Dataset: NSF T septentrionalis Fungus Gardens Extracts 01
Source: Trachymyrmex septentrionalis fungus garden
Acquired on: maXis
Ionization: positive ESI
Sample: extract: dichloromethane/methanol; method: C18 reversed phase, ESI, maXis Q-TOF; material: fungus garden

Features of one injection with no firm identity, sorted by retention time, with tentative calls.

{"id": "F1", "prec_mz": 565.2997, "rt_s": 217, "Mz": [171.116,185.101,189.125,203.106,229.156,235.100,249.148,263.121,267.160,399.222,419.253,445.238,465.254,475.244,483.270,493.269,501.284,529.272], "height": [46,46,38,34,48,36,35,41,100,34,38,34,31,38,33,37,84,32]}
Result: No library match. No formula scored well. Neutral losses: CH2O2 + H2O to 501.284.

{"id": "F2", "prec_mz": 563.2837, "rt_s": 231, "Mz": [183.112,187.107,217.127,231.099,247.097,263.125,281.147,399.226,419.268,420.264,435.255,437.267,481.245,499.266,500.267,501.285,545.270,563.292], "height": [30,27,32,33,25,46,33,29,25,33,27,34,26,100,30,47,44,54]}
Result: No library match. Candidate ion formulas, none certain: C29H38F3N4O4+, score 0.29; C32H37F2N4O3+, score 0.14.

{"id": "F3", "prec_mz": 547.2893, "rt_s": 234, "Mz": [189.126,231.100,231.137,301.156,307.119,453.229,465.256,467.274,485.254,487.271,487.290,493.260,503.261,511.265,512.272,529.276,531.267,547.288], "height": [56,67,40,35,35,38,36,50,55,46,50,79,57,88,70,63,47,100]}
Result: Ion formula probably C30H43O9+.

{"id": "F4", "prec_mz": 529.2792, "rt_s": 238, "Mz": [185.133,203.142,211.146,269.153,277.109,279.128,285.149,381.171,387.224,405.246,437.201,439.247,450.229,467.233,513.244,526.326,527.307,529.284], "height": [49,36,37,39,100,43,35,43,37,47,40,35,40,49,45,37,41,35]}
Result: Ion formula probably C30H41O8+. This ion alone may not settle the call.

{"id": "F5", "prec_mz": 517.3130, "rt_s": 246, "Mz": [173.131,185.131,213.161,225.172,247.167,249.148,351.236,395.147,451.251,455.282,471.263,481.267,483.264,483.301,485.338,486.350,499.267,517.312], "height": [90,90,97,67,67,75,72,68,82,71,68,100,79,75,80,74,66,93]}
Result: Ion formula probably C30H45O7+. This scan alone may not settle the call.

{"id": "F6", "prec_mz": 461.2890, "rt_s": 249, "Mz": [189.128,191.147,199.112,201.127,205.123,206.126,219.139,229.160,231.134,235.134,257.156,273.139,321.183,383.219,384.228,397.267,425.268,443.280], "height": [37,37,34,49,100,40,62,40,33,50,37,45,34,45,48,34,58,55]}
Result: Composition C27H41O6+; not identified further.

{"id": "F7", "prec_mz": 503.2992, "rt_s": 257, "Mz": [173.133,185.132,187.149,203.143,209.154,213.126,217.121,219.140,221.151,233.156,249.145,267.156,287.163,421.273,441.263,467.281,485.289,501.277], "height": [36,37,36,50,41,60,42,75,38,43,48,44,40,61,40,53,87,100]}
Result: Ion formula probably C29H43O7+. Some main peaks are unassigned, so the spectrum may be mixed.

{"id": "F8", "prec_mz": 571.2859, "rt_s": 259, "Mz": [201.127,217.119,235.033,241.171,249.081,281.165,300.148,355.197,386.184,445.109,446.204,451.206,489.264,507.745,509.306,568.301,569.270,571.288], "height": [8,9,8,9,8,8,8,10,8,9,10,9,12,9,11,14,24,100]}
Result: Composition C30H44NaO9+; not identified further. This ion alone may not settle the call.
